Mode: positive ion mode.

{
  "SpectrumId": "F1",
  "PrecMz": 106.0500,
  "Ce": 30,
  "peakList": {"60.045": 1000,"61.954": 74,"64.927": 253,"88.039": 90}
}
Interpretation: [M+H]+ of C3H7NO3; best candidate, uncertain: SERINE, NC(CO)C(=O)O. Likely class: Carboxylic acids and derivatives. (p = 0.62). Retention 779 s.
Peak assignments: 88.039 C3H6NO2+ (H2O lost); 60.045 C2H6NO+ (CH2O2 lost)
Possible structures for C3H7NO3 [M+H]+ (probability): SERINE, NC(CO)C(=O)O: 0.62; none of these: 0.38

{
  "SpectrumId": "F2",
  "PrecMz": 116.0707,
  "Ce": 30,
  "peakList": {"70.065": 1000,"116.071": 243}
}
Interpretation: C5H10NO2+; most likely C5H9NO2 as [M+H]+. No structure assigned. Likely class: Carboxylic acids and derivatives. This scan alone may not settle the call. (p = 0.73). Retention 779 s.
Peak assignments: 116.071 precursor; 70.065 C4H8N+ (CH2O2 lost)
Possible structures for C5H9NO2 [M+H]+ (probability): Proline, O=C(O)C1CCCN1: 0.32; none of these: 0.68

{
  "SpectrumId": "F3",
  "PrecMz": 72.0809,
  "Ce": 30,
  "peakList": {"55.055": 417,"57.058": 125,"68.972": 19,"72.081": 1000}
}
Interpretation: Ion formula C4H10N+; adduct and structure open. May be an in-source fragment. (p = 1.00). Retention 779 s.
Peak assignments: 72.081 precursor; 55.055 C4H7+ (NH3 lost)

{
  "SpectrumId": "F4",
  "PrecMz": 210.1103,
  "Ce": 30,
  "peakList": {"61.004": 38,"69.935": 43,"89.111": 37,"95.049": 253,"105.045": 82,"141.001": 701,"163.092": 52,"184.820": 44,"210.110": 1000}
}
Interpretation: Ion formula C9H17NNaO3+; adduct and structure open. This ion alone may not settle the call. Retention 781 s.

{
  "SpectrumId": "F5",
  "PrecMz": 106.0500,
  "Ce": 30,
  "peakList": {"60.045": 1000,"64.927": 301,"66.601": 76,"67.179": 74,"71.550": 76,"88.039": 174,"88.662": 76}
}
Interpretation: [M+H]+ of C3H7NO3; best candidate, uncertain: SERINE, NC(CO)C(=O)O. Likely class: Carboxylic acids and derivatives. (p = 0.62). Retention 782 s.
Peak assignments: 88.039 C3H6NO2+ (H2O lost); 60.045 C2H6NO+ (CH2O2 lost)
Possible structures for C3H7NO3 [M+H]+ (probability): SERINE, NC(CO)C(=O)O: 0.62; none of these: 0.38

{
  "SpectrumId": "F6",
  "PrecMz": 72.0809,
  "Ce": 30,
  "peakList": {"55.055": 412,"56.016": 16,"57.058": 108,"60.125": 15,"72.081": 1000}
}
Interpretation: Ion formula C4H10N+; adduct and structure open. May be an in-source fragment. (p = 1.00). Retention 783 s.
Peak assignments: 72.081 precursor; 55.055 C4H7+ (NH3 lost)

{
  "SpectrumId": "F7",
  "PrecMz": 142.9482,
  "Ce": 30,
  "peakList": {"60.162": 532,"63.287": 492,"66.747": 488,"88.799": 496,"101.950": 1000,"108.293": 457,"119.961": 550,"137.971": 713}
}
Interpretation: Reads as inorganic or metal-containing ion. (p = 0.80). Retention 783 s.

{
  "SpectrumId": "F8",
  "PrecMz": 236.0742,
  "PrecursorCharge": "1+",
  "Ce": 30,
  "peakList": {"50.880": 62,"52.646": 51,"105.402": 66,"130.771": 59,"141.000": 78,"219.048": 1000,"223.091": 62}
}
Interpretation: Ion formula C12H14NO2S+; adduct and structure open. (p = 0.99). Retention 784 s.
Peak assignments: 219.048 C12H11O2S+ (NH3 lost); 141.000 C6H5O2S+ (C6H9N lost)

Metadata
Species: Arabidopsis thaliana
Mass spectrometer: Thermo Q Exactive HF hybrid Orbitrap
Method: HILIC amide, positive mode
Material: plant tissue
Title: Arabidopsis Nit1 knockout metabolomics
